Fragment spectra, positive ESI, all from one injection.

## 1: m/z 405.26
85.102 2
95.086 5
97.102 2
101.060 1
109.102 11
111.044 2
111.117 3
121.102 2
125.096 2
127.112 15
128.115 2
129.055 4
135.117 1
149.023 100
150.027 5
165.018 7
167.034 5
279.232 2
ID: Small ions: 127.112 C8H15O+, 109.102 C8H13+. tR 2649 s.

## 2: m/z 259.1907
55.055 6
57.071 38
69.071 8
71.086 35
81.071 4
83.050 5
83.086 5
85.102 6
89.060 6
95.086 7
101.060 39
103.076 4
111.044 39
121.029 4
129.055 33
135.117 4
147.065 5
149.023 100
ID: Small ions: 129.055 C6H9O3+, 101.060 C5H9O2+, 95.086 C7H11+, 89.060 C4H9O2+, 85.102 C6H13+, 83.050 C5H7O+, 71.086 C5H11+, 69.071 C5H9+. tR 2650 s.

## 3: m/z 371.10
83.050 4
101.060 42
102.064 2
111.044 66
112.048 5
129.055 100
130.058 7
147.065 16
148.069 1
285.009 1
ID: Small ions: 129.055 C6H9O3+, 111.044 C6H7O2+, 101.060 C5H9O2+. tR 2651 s.

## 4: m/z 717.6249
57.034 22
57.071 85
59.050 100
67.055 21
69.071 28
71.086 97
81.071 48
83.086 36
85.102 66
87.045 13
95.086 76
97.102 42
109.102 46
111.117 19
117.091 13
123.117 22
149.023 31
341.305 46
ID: Small ions: 123.117 C9H15+, 117.091 C6H13O2+, 111.117 C8H15+, 109.102 C8H13+, 97.102 C7H13+, 95.086 C7H11+, 87.045 C4H7O2+, 85.102 C6H13+, 83.086 C6H11+, 81.071 C6H9+, 71.086 C5H11+, 69.071 C5H9+, 67.055 C5H7+. tR 2652 s.

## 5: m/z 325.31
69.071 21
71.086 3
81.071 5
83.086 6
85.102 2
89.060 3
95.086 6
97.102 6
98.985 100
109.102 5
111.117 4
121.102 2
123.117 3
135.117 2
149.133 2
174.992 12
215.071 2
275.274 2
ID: Small ions: 97.102 C7H13+, 95.086 C7H11+, 83.086 C6H11+, 81.071 C6H9+, 69.071 C5H9+. tR 2652 s.

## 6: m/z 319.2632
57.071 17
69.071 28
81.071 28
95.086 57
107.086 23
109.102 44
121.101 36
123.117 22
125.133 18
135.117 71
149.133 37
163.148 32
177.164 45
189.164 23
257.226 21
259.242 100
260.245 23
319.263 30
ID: Small ions: 149.133 C11H17+, 135.117 C10H15+, 125.133 C9H17+, 123.117 C9H15+, 121.101 C9H13+, 109.102 C8H13+, 107.086 C8H11+, 95.086 C7H11+, 81.071 C6H9+, 69.071 C5H9+. tR 2654 s.

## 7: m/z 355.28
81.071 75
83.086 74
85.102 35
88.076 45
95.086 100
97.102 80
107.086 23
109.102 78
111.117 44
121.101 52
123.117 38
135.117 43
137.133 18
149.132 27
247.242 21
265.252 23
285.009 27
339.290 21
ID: Small ions: 137.133 C10H17+, 135.117 C10H15+, 123.117 C9H15+, 121.101 C9H13+, 111.117 C8H15+, 109.102 C8H13+, 107.086 C8H11+, 97.102 C7H13+, 95.086 C7H11+, 88.076 C4H10NO+, 85.102 C6H13+, 83.086 C6H11+, 81.071 C6H9+. tR 2655 s.

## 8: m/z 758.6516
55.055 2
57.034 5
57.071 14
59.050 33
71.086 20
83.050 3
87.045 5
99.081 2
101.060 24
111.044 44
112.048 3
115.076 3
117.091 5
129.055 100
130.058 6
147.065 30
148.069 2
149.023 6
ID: Small ions: 129.055 C6H9O3+, 117.091 C6H13O2+, 111.044 C6H7O2+, 101.060 C5H9O2+, 71.086 C5H11+, 59.050 C3H7O+. tR 2655 s.

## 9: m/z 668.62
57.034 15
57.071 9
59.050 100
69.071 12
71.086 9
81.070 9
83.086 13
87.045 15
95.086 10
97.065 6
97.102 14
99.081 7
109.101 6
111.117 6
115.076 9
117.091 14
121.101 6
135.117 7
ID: Small ions: 135.117 C10H15+, 121.101 C9H13+, 117.091 C6H13O2+, 115.076 C6H11O2+, 111.117 C8H15+, 109.101 C8H13+, 99.081 C6H11O+, 97.102 C7H13+, 97.065 C6H9O+, 95.086 C7H11+, 87.045 C4H7O2+, 83.086 C6H11+, 81.070 C6H9+, 71.086 C5H11+, 69.071 C5H9+, 59.050 C3H7O+, 57.071 C4H9+, 57.034 C3H5O+. tR 2656 s.

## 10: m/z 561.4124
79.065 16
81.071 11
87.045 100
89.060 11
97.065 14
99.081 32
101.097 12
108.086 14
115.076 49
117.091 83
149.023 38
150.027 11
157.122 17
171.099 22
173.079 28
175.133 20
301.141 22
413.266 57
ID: Small ions: 117.091 C6H13O2+, 115.076 C6H11O2+, 101.097 C6H13O+, 99.081 C6H11O+, 97.065 C6H9O+, 89.060 C4H9O2+, 87.045 C4H7O2+, 81.071 C6H9+. tR 2657 s.

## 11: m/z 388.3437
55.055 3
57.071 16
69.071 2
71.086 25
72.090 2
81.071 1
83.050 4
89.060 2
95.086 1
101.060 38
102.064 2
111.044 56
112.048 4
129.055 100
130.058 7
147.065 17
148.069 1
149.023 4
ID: Small ions: 129.055 C6H9O3+, 111.044 C6H7O2+, 101.060 C5H9O2+, 71.086 C5H11+. tR 2658 s.

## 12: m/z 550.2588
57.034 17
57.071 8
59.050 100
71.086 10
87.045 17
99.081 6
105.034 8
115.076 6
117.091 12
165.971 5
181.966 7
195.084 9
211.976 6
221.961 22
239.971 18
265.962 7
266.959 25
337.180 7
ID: Small ions: 117.091 C6H13O2+, 115.076 C6H11O2+, 99.081 C6H11O+, 87.045 C4H7O2+, 71.086 C5H11+, 59.050 C3H7O+. tR 2659 s.

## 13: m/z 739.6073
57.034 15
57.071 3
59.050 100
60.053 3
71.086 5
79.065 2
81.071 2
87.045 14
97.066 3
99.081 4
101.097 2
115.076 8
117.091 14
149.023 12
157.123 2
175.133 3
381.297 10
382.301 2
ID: Small ions: 117.091 C6H13O2+, 115.076 C6H11O2+, 87.045 C4H7O2+, 71.086 C5H11+, 59.050 C3H7O+. tR 2660 s.

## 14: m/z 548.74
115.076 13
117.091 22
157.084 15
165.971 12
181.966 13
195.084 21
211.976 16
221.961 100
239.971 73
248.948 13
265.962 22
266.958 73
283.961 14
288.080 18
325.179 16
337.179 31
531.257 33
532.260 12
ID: Small ions: 117.091 C6H13O2+, 115.076 C6H11O2+. tR 2660 s.

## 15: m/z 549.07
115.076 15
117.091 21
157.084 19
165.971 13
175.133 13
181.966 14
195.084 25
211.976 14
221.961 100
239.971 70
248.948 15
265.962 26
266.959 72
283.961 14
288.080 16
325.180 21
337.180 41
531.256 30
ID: Small ions: 117.091 C6H13O2+, 115.076 C6H11O2+. tR 2660 s.

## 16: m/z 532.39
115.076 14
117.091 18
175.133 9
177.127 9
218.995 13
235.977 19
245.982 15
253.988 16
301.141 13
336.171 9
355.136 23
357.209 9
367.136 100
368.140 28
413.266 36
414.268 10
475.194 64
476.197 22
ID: Small ions: 117.091 C6H13O2+, 115.076 C6H11O2+. tR 2660 s.

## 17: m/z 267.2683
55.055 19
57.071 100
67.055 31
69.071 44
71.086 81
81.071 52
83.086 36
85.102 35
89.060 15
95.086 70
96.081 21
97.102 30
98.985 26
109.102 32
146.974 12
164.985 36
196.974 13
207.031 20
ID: Small ions: 109.102 C8H13+, 97.102 C7H13+, 95.086 C7H11+, 85.102 C6H13+, 83.086 C6H11+, 81.071 C6H9+, 71.086 C5H11+, 69.071 C5H9+, 67.055 C5H7+. tR 2662 s.

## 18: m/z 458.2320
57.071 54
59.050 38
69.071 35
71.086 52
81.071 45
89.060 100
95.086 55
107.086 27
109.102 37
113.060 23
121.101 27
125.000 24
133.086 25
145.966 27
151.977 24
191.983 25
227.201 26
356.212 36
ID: Small ions: 121.101 C9H13+, 113.060 C6H9O2+, 109.102 C8H13+, 107.086 C8H11+, 95.086 C7H11+, 89.060 C4H9O2+, 81.071 C6H9+, 71.086 C5H11+, 69.071 C5H9+, 59.050 C3H7O+. Commonly read as 89.060 (polyethylene glycol unit), though other structures fit. tR 2662 s.

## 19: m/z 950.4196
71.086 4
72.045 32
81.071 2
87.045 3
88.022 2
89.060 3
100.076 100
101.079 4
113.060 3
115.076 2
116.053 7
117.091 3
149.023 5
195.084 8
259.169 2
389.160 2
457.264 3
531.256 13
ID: Small ions: 100.076 C5H10NO+, 72.045 C3H6NO+. tR 2662 s.

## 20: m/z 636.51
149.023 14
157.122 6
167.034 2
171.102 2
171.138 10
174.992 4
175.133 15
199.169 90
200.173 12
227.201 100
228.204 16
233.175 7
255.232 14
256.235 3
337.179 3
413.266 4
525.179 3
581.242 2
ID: Unassigned. tR 2663 s.

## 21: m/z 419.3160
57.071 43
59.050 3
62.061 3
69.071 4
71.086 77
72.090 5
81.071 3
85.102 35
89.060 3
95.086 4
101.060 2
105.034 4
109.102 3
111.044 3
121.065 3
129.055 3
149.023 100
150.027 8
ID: Small ions: 85.102 C6H13+, 71.086 C5H11+. tR 2664 s.

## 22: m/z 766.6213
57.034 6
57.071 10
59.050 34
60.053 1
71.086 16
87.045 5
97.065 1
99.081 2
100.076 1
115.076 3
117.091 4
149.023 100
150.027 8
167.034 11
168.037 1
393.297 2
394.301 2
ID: Small ions: 87.045 C4H7O2+, 71.086 C5H11+, 59.050 C3H7O+. tR 2665 s.

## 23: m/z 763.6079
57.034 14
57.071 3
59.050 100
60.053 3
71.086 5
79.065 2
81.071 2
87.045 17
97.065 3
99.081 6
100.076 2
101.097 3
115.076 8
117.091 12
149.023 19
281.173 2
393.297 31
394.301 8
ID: Small ions: 117.091 C6H13O2+, 115.076 C6H11O2+, 99.081 C6H11O+, 87.045 C4H7O2+, 59.050 C3H7O+. tR 2665 s.

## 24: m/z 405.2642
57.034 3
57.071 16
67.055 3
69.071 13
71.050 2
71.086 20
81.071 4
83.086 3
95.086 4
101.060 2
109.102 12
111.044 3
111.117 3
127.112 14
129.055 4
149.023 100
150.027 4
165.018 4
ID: Small ions: 127.112 C8H15O+, 109.102 C8H13+, 71.086 C5H11+, 69.071 C5H9+. tR 2667 s.

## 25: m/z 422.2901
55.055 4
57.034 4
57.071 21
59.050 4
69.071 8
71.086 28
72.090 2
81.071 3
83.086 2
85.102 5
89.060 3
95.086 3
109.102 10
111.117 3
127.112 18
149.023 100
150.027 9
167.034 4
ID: Small ions: 127.112 C8H15O+, 109.102 C8H13+, 71.086 C5H11+, 69.071 C5H9+. tR 2667 s.

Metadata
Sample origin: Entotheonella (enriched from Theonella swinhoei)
Instrument: Q Exactive
Dataset: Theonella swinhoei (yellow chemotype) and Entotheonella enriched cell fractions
